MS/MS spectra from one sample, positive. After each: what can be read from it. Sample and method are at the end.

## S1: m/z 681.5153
89.0584 / 3 | 133.0851 / 5 <C6H13O3+> | 177.1112 / 2 | 311.2942 / 100 <C20H39O2+> | 312.2973 / 24 | 313.3016 / 3 | 678.4593 / 2 | 679.4416 / 9 | 681.5175 / 12 <C36H73O11+ (precursor)>
Interpretation: C36H73O11+; most likely C36H72O11 as [M+H]+. No structure assigned. A better scan would help confirm this. tR 7.9 min.
Chance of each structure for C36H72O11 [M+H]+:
- CCCCCCCCCCCCCCCCCC(=O)OCCOCCOCCOCCOCCOCCOCCOCCOCCO (28%)
- not listed (72%)

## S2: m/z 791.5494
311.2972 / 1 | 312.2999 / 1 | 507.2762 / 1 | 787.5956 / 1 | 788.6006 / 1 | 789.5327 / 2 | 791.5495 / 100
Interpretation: Composition C40H80NaO13+; not identified further. This ion alone may not settle the call. tR 7.9 min.

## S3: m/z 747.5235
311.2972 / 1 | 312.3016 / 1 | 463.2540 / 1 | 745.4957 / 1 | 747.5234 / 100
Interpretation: Best ion formula, uncertain: C38H76NaO12+. A better scan would help confirm this. tR 7.9 min.

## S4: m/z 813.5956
89.0607 / 10 | 133.0859 / 5 <C6H13O3+> | 184.0766 / 3 | 221.1409 / 4 | 227.2034 / 6 | 309.2781 / 4 | 311.2950 / 100 <C20H39O2+> | 312.2985 / 19 | 313.2959 / 5 | 397.2461 / 2 |
809.5332 / 6 | 810.5371 / 7 | 811.0204 / 2 | 811.5317 / 6 | 812.0147 / 4 | 813.5972 / 14 <C42H85O14+ (precursor)>
Interpretation: [M+H]+ of C42H84O14; a weak lead is CCCCCCCCCCCCCCCCCC(=O)OCCOCCOCCOCCOCCOCCOCCOCCOCCOCCOCCOCCO or something close to it. A better scan would help confirm this. tR 7.9 min.
Chance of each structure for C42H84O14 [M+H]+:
- CCCCCCCCCCCCCCCCCC(=O)OCCOCCOCCOCCOCCOCCOCCOCCOCCOCCOCCOCCO (53%)
- not listed (47%)

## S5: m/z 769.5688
89.0594 / 5 <C4H9O2+> | 133.0851 / 13 <C6H13O3+> | 177.1100 / 4 | 227.1997 / 4 | 228.2044 / 2 | 309.2822 / 2 | 311.2946 / 100 <C20H39O2+> | 312.2991 / 21 | 313.3041 / 3 | 765.5226 / 5 |
766.5110 / 9 | 767.5064 / 5 | 769.5670 / 15 <C40H81O13+ (precursor)>
Interpretation: C40H81O13+; most likely C40H80O13 as [M+H]+. No structure assigned. A better scan would help confirm this. tR 7.9 min.
Chance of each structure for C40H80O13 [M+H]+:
- CCCCCCCCCCCCCCCCCC(=O)OCCOCCOCCOCCOCCOCCOCCOCCOCCOCCOCCO (38%)
- not listed (62%)

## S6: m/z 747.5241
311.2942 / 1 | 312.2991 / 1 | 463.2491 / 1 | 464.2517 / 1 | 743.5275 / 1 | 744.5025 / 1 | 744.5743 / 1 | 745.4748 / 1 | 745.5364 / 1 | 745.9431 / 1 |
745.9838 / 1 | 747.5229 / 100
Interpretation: Best ion formula, uncertain: C38H76NaO12+. tR 7.9 min.

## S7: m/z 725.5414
89.0594 / 3 | 133.0860 / 7 <C6H13O3+> | 177.1118 / 3 | 311.2945 / 100 <C20H39O2+> | 312.2978 / 21 | 313.3006 / 3 | 722.4909 / 3 | 723.4767 / 3 | 725.5435 / 17 <C38H77O12+ (precursor)>
Interpretation: Best ion formula, uncertain: C38H77O12+. This ion alone may not settle the call. tR 7.9 min.

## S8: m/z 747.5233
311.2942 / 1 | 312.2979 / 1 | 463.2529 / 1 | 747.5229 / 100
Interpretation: Best ion formula, uncertain: C38H76NaO12+. A better scan would help confirm this. tR 7.9 min.
